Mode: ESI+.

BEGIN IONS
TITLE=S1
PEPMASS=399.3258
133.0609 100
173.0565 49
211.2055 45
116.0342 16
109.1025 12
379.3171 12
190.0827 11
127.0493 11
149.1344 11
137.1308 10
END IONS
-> Best ion formula, uncertain: C27H43O2+. This spectrum alone may not be enough to confirm it. Some main peaks are unassigned, so the spectrum may be mixed. Retention time: 6.0 min.

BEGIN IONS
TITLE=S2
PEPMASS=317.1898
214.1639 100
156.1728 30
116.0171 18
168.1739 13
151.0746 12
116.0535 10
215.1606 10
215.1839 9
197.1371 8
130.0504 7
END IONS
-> Low-mass fragments fit 130.0504 C5H8NO3+. Retention time: 5.6 min.

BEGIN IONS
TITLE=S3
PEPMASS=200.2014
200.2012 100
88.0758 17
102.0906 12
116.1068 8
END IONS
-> [M+H]+ of C12H25NO; a weak lead is Dodecanamide, CCCCCCCCCCCC(N)=O or something close to it. Estimated probability 0.60. Retention time: 6.2 min.
Peak assignments: 88.0758 C4H10NO+; 102.0906 C5H12NO+ loss of C7H14; 116.1068 C6H14NO+ loss of C6H12; 200.2012 C12H26NO+ (precursor)
Structure candidates for C12H25NO [M+H]+, most likely first: Dodecanamide, CCCCCCCCCCCC(N)=O 60%; other 40%

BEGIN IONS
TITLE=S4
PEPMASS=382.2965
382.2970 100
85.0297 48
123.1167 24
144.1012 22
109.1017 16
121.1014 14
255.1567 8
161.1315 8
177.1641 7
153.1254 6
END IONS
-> Best ion formula, uncertain: C22H40NO4+. A better scan would help confirm this. Estimated probability 0.78. Retention time: 5.7 min.
Peak assignments: 109.1017 C8H13+; 121.1014 C9H13+; 123.1167 C9H15+; 144.1012 C7H14NO2+; 177.1641 C13H21+; 382.2970 C22H40NO4+ (precursor)

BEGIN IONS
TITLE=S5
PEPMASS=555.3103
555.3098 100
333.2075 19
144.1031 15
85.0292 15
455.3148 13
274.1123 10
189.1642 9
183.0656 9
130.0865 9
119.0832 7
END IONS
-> Low-mass fragments fit 130.0865 C6H12NO2+, 85.0292 C4H5O2+. Retention time: 5.3 min.

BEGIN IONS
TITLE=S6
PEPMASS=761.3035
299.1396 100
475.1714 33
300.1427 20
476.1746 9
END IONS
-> [M+H]+ of C39H44N4O12; a weak lead is Bilirubin glucuronide, C=CC1=C(C)C(=Cc2[nH]c(Cc3[nH]c(C=C4NC(=O)C(C)=C4C=C)c(C)c3CCC(=O)O)c(CCC(=O)OC3OC(C(=O)O)C(O)C(O)C3O)c2C)NC1=O or something close to it. Likely class: Tetrapyrroles and derivatives. Estimated probability 0.53. Retention time: 5.5 min.
Peak assignments: 299.1396 C17H19N2O3+; 475.1714 C23H27N2O9+
Structure candidates for C39H44N4O12 [M+H]+, most likely first: Bilirubin glucuronide, C=CC1=C(C)C(=Cc2[nH]c(Cc3[nH]c(C=C4NC(=O)C(C)=C4C=C)c(C)c3CCC(=O)O)c(CCC(=O)OC3OC(C(=O)O)C(O)C(O)C3O)c2C)NC1=O 23%; mono(glucosyluronic acid)bilirubin, C=CC1=C(C)C(=Cc2[nH]c(Cc3[nH]c(C=C4NC(=O)C(C)=C4C=C)c(C)c3CCC(=O)OC3OC(C(=O)O)C(O)C(O)C3O)c(CCC(=O)O)c2C)NC1=O 21%; C=CC1=C(C)C(=Cc2[nH]c(Cc3[nH]c(C=C4NC(=O)C(C)=C4C=C)c(C)c3CCC(=O)O)c(CCC(=O)OC3C(O)C(O)OC(C(=O)O)C3O)c2C)NC1=O 3%; C=CC1=C(C)C(=Cc2[nH]c(Cc3[nH]c(C=C4NC(=O)C(C)=C4C=C)c(C)c3CCC(=O)O)c(CCC(=O)OC3C(O)OC(C(=O)O)C(O)C3O)c2C)NC1=O 3%; other 50%

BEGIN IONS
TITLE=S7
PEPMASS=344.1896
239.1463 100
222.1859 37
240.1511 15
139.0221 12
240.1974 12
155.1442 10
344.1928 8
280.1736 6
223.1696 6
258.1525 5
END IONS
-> Best ion formula, uncertain: C17H30NO4S+. Estimated probability 0.57. Retention time: 5.1 min.
Peak assignments: 139.0221 C7H7OS+; 155.1442 C10H19O+; 222.1859 C14H24NO+; 223.1696 C14H23O2+; 239.1463 C14H23OS+; 258.1525 C13H24NO2S+ loss of C4H6O2; 280.1736 C16H26NOS+ loss of CH2O2 + H2O; 344.1928 C17H30NO4S+ (precursor)

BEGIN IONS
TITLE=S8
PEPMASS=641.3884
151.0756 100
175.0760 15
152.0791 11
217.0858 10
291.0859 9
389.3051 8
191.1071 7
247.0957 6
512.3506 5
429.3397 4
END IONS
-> C34H57O11+; most likely C34H56O11 as [M+H]+. No structure assigned. Estimated probability 0.82. Retention time: 5.9 min.
Peak assignments: 151.0756 C9H11O2+; 175.0760 C11H11O2+; 191.1071 C12H15O2+; 217.0858 C13H13O3+; 247.0957 C14H15O4+; 291.0859 C15H15O6+; 389.3051 C25H41O3+

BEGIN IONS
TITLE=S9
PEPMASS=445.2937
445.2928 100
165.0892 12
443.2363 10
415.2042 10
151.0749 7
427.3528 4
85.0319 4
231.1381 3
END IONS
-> Best ion formula, uncertain: C25H42NaO5+. This ion alone may not settle the call. Retention time: 6.0 min.

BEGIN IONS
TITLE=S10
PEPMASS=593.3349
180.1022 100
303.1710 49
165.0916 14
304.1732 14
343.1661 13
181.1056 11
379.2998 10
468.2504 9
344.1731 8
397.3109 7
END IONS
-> [M+H]+ of C33H44N4O6; best candidate, uncertain: Urobilinogen, CCC1=C(C)C(Cc2[nH]c(Cc3[nH]c(CC4NC(=O)C(C)=C4CC)c(C)c3CCC(=O)O)c(CCC(=O)O)c2C)NC1=O. Likely class: Tetrapyrroles and derivatives. Estimated probability 0.62. Retention time: 5.3 min.
Peak assignments: 165.0916 C10H13O2+; 180.1022 C10H14NO2+; 303.1710 C17H23N2O3+; 343.1661 C19H23N2O4+; 379.2998 C27H39O+; 397.3109 C27H41O2+; 468.2504 C26H34N3O5+
Structure candidates for C33H44N4O6 [M+H]+, most likely first: Urobilinogen, CCC1=C(C)C(Cc2[nH]c(Cc3[nH]c(CC4NC(=O)C(C)=C4CC)c(C)c3CCC(=O)O)c(CCC(=O)O)c2C)NC1=O 62%; CCC1=C(C)C(Cc2[nH]c(Cc3[nH]c(CC4NC(=O)C(CC)=C4C)c(C)c3CCC(=O)O)c(CCC(=O)O)c2C)NC1=O 6%; other 32%

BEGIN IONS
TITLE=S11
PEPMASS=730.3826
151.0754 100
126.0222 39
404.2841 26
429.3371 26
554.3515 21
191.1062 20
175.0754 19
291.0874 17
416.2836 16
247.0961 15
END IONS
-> C36H60NO12S+; most likely C36H59NO12S as [M+H]+. No structure assigned. Estimated probability 0.72. Retention time: 5.9 min.
Peak assignments: 126.0222 C2H8NO3S+; 151.0754 C9H11O2+; 175.0754 C11H11O2+; 191.1062 C12H15O2+; 247.0961 C14H15O4+; 291.0874 C15H15O6+; 404.2841 C21H42NO4S+; 416.2836 C22H42NO4S+; 429.3371 C28H45O3+; 554.3515 C30H52NO6S+
Structure candidates for C36H59NO12S [M+H]+, most likely first: Cc1c(OC2OC(C(=O)O)C(O)C(O)C2O)cc2c(c1C)OC(C)(CCCC(C)CCCC(C)CCCC(C)C(=O)NCCS(=O)(=O)O)CC2 (in silico) 17%; other 83%

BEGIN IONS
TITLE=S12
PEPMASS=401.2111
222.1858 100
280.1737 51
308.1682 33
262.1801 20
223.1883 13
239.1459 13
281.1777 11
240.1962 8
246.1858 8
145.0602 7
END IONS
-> C19H33N2O5S+; most likely C19H32N2O5S as [M+H]+. No structure assigned. Likely class: Carboxylic acids and derivatives. A better scan would help confirm this. Estimated probability 0.76. Retention time: 5.1 min.
Peak assignments: 145.0602 C5H9N2O3+; 222.1858 C14H24NO+; 239.1459 C14H23OS+; 240.1962 C14H26NO2+; 246.1858 C16H24NO+; 262.1801 C16H24NO2+; 280.1737 C16H26NOS+; 308.1682 C17H26NO2S+ loss of C2H7NO3

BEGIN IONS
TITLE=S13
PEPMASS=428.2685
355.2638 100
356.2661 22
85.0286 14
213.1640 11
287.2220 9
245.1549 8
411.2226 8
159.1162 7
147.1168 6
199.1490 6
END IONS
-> Low-mass fragments fit 159.1162 C12H15+, 147.1168 C11H15+, 85.0286 C4H5O2+. Retention time: 5.3 min.

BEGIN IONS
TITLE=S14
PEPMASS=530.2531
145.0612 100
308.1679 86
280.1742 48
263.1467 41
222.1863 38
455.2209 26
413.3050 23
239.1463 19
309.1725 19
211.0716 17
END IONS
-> Tentative formulas, best first: C24H40N3O8S+ (88% of fragment height). Neutral losses: C2H5NO2 to 455.2209. Low-mass fragments fit 145.0612 C5H9N2O3+. Retention time: 5.1 min.

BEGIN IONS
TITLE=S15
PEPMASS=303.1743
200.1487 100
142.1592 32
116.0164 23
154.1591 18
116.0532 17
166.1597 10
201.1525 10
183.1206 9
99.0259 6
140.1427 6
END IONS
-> Ion formula C14H27N2O3S+; adduct and structure open. Estimated probability 0.98. Retention time: 5.1 min.
Peak assignments: 99.0259 C5H7S+; 116.0164 C4H6NOS+; 116.0532 C5H10NS+; 140.1427 C9H18N+; 142.1592 C9H20N+; 154.1591 C10H20N+; 166.1597 C11H20N+; 183.1206 C11H19S+

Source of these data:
Organism: Mus musculus
MS platform: impact
This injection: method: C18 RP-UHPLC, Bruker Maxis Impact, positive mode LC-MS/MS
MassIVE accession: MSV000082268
